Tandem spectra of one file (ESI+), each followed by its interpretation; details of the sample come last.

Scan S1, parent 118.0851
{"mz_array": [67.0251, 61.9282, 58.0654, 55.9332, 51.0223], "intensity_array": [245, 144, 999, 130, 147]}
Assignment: Tentative composition C5H12NO2+. (p = 0.89). Retention 0.2 min.
Annotated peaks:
m/z 51.0223 C4H3+ (loss of CH9NO2)
m/z 58.0654 C3H8N+ (loss of C2H4O2)

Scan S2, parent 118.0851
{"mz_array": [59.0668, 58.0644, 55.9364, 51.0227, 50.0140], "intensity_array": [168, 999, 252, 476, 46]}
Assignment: Tentative composition C5H12NO2+. (p = 0.86). Retention 0.6 min.
Annotated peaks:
m/z 51.0227 C4H3+ (loss of CH9NO2)
m/z 58.0644 C3H8N+ (loss of C2H4O2)

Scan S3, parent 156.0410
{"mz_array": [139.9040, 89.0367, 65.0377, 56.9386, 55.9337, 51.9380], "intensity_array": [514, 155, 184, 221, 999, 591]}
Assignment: Tentative composition C5H11KNO2+. Another ion of the same compound would help confirm this. Some main peaks are unassigned, so the spectrum may be mixed. Retention 0.6 min.

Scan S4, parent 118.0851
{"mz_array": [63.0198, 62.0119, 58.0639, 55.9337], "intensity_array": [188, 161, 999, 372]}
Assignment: Composition C5H12NO2+; not identified further. This scan alone may not settle the call. (p = 0.96). Retention 0.7 min.
Annotated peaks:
m/z 58.0639 C3H8N+ (loss of C2H4O2)

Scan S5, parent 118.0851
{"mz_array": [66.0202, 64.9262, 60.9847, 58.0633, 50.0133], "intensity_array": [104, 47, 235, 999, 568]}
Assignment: Tentative composition C5H12NO2+. Class: Carboxylic acids and derivatives. (p = 0.89). Retention 1.0 min.
Annotated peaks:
m/z 58.0633 C3H8N+ (loss of C2H4O2)

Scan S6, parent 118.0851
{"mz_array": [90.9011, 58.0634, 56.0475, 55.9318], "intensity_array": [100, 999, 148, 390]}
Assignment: Composition C5H12NO2+; not identified further. This scan alone may not settle the call. (p = 0.96). Retention 1.1 min.
Annotated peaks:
m/z 58.0634 C3H8N+ (loss of C2H4O2)

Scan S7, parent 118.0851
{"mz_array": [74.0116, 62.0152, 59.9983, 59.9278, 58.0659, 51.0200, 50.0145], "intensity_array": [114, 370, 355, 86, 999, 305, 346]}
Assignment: Tentative composition C5H12NO2+. (p = 0.56). Retention 1.2 min.
Annotated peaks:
m/z 58.0659 C3H8N+ (loss of C2H4O2)

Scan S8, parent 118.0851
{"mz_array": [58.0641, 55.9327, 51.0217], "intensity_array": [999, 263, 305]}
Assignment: Tentative composition C5H12NO2+. (p = 0.86). Retention 1.2 min.
Annotated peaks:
m/z 51.0217 C4H3+ (loss of CH9NO2)
m/z 58.0641 C3H8N+ (loss of C2H4O2)

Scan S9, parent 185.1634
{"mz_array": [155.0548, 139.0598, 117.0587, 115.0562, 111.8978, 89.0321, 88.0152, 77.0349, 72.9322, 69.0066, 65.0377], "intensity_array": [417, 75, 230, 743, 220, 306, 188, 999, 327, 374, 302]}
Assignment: Tentative composition C10H21N2O+. This scan alone may not settle the call. Some main peaks are unassigned, so the spectrum may be mixed. Retention 1.3 min.

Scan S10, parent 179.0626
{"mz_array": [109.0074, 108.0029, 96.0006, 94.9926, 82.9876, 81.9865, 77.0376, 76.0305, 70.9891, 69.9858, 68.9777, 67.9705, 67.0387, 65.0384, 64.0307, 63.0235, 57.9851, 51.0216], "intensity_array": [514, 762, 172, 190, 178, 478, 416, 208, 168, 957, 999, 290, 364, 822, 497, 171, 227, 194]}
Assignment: C9H11N2S+; most likely C9H10N2S as [M+H]+. No structure assigned. Class: Benzothiazoles. (p = 0.78). Retention 1.3 min.
Candidates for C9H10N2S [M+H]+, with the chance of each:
N,N-dimethyl-1,3-benzothiazol-2-amine, CN(C)c1nc2ccccc2s1 (0.14)
other (0.86)
Annotated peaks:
m/z 51.0216 C4H3+ (loss of C5H8N2S)
m/z 63.0235 C5H3+ (loss of C4H8N2S)
m/z 65.0384 C5H5+ (loss of C4H6N2S)
m/z 68.9777 C3HS+ (loss of C6H10N2)
m/z 77.0376 C6H5+ (loss of C3H6N2S)

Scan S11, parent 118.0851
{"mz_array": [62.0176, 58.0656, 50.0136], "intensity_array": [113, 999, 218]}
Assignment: Tentative composition C5H12NO2+. Class: Carboxylic acids and derivatives. (p = 0.84). Retention 1.4 min.
Annotated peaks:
m/z 58.0656 C3H8N+ (loss of C2H4O2)

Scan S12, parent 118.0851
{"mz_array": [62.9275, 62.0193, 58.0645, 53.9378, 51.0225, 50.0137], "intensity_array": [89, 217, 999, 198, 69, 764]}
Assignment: Tentative composition C5H12NO2+. Class: Carboxylic acids and derivatives. (p = 0.84). Retention 1.4 min.
Annotated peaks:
m/z 51.0225 C4H3+ (loss of CH9NO2)
m/z 58.0645 C3H8N+ (loss of C2H4O2)

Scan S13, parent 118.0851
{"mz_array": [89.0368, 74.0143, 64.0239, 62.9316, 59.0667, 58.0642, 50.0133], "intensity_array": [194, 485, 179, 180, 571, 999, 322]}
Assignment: Tentative composition C5H12NO2+. Some main peaks are unassigned, so the spectrum may be mixed. Retention 1.4 min.

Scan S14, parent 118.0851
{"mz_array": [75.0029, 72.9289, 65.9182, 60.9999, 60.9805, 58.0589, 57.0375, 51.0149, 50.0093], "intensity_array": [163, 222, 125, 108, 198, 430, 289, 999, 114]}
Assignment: Composition C5H12NO2+; not identified further. This scan alone may not settle the call. Some main peaks are unassigned, so the spectrum may be mixed. Retention 1.4 min.

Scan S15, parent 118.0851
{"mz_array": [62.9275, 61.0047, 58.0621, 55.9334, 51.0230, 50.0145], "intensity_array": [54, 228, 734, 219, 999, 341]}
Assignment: Composition C5H12NO2+; not identified further. This scan alone may not settle the call. (p = 0.90). Retention 1.4 min.
Annotated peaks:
m/z 51.0230 C4H3+ (loss of CH9NO2)

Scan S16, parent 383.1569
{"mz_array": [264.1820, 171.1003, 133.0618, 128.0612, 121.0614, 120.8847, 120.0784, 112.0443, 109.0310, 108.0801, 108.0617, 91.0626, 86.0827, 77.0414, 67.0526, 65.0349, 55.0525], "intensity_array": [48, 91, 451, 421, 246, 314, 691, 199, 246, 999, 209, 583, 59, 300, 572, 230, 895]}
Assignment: Tentative composition C16H24N5O4S+. What was isolated is the M+1 isotope of that ion. (p = 0.60). Retention 1.5 min.

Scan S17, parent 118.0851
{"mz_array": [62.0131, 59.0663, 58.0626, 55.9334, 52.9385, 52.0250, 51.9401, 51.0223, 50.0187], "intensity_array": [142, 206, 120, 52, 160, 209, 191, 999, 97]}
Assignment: Composition C5H12NO2+; not identified further. This scan alone may not settle the call. Some main peaks are unassigned, so the spectrum may be mixed. Retention 1.5 min.

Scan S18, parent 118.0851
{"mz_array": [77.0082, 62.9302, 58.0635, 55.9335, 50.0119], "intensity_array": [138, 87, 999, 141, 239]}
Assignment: Composition C5H12NO2+; not identified further. This scan alone may not settle the call. (p = 0.98). Retention 1.6 min.
Annotated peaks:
m/z 58.0635 C3H8N+ (loss of C2H4O2)

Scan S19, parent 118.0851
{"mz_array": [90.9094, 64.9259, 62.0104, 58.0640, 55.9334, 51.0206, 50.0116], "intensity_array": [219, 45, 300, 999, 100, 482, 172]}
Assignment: Composition C5H12NO2+; not identified further. This scan alone may not settle the call. Some main peaks are unassigned, so the spectrum may be mixed. Retention 1.6 min.

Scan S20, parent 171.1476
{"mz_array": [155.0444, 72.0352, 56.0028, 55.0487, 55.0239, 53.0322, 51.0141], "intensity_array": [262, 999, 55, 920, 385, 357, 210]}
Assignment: Tentative composition C9H19N2O+. Some main peaks are unassigned, so the spectrum may be mixed. Retention 1.6 min.

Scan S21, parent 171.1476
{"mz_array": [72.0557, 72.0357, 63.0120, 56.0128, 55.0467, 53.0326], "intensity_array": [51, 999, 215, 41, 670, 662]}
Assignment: Tentative composition C9H19N2O+. Some main peaks are unassigned, so the spectrum may be mixed. Retention 1.6 min.

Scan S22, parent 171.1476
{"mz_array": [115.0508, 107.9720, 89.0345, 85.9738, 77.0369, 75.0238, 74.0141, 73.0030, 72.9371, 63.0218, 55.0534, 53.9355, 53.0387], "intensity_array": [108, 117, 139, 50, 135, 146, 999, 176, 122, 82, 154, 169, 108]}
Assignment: Tentative composition C9H19N2O+. This scan alone may not settle the call. Retention 1.7 min.

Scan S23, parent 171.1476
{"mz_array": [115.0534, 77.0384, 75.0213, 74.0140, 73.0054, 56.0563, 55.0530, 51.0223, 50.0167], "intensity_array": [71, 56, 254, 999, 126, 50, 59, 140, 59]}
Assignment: Tentative composition C9H19N2O+. This scan alone may not settle the call. Retention 1.7 min.

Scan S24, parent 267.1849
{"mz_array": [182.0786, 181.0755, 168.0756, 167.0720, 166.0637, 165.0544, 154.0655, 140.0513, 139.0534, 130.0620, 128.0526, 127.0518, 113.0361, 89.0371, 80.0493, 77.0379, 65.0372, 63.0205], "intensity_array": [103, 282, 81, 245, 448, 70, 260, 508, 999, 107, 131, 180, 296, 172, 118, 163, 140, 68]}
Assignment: Probably not a sample metabolite as such: calcium adduct ion, CaC14H29NO+. (p = 0.55). Retention 1.8 min.

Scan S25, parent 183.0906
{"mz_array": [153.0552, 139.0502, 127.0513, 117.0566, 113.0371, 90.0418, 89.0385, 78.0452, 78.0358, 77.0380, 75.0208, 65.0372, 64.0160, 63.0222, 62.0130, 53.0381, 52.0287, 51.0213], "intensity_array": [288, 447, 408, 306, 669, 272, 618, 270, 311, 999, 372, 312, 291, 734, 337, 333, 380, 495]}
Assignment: C12H11N2+; most likely C12H10N2 as [M+H]+. No structure assigned. Some main peaks are unassigned, so the spectrum may be mixed. Retention 1.8 min.

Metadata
Sample origin: Antarctic bacteria
MS platform: Agilent QTOF
Medium: ES
Treatment: lipopolysaccharide (LPS)
Title: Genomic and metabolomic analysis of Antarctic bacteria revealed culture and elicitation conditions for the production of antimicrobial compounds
Tags: Metabolome, Antarctic, Bacteria
